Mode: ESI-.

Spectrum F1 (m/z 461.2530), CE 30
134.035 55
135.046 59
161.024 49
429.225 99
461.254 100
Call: Tentative composition C26H37O7-. Observed at 367 s.
Peaks:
  m/z 461.254 C26H37O7- precursor
  m/z 429.225 C25H33O6-
  m/z 161.024 C9H5O3-

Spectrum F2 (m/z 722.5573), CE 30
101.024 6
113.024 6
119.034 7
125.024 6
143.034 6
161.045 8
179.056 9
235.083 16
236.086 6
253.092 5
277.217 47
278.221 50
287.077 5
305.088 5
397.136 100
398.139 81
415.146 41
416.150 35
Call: Fragments with one fitting formula: 125.024 C6H5O3-, 113.024 C5H5O3-, 101.024 C4H5O3-. The spectrum may be mixed. Observed at 378 s.

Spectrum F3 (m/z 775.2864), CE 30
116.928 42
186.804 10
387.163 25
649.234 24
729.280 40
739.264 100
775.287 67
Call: Losses from the precursor: 2 H2O to 739.264, CH2O2 to 729.280. Observed at 373 s.

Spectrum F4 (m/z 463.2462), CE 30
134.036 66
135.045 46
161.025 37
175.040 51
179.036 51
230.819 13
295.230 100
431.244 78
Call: Tentative composition C22H37O10-. What was isolated is the M+2 isotope of that ion. The spectrum may be mixed. Observed at 368 s.

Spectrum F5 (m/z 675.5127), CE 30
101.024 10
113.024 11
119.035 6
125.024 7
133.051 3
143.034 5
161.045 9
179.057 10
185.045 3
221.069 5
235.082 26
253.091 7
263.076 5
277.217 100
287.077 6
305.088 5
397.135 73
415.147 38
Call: Fragments with one fitting formula: 113.024 C5H5O3-, 101.024 C4H5O3-. The spectrum may be mixed. Observed at 385 s.

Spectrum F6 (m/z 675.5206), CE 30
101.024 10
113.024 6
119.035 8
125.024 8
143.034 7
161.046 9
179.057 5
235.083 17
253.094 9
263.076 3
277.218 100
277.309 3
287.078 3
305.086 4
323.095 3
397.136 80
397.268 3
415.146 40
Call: Fragments with one fitting formula: 113.024 C5H5O3-, 101.024 C4H5O3-. The spectrum may be mixed. Observed at 377 s.

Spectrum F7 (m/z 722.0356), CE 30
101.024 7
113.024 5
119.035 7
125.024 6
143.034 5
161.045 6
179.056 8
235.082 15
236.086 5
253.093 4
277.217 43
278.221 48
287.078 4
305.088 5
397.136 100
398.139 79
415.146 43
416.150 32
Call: Fragments with one fitting formula: 113.024 C5H5O3-, 101.024 C4H5O3-. The spectrum may be mixed. Observed at 375 s.

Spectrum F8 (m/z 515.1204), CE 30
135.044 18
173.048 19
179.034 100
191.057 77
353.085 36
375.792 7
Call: Likely 3,4-di-O-caffeoylquinic acid, O=C(C=Cc1ccc(O)c(O)c1)OC1CC(O)(C(=O)O)CC(O)C1OC(=O)C=Cc1ccc(O)c(O)c1 (C25H24O12, [M-H]-). Class: Organooxygen compounds. Observed at 367 s.
Peaks:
  m/z 353.085 C16H17O9-
  m/z 191.057 C7H11O6- quinate
  m/z 179.034 C9H7O4- caffeate
Ranked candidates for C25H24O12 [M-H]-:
  3,4-di-O-caffeoylquinic acid, O=C(C=Cc1ccc(O)c(O)c1)OC1CC(O)(C(=O)O)CC(O)C1OC(=O)C=Cc1ccc(O)c(O)c1 0.70
  Isochlorogenic acid A, O=C(C=Cc1ccc(O)c(O)c1)OC1CC(O)(C(=O)O)CC(OC(=O)C=Cc2ccc(O)c(O)c2)C1O 0.05
  something else 0.25

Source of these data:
Species: Ipomoea batatas
Acquired on: Shimadzu LCMS-9030
Study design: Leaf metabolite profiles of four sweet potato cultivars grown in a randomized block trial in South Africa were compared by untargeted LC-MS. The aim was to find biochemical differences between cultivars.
Sample: strain: Jane; material: leaves; extract: 80% methanol; method: reversed-phase C18, negative mode, Shimadzu LCMS-9030 qTOF
Dataset: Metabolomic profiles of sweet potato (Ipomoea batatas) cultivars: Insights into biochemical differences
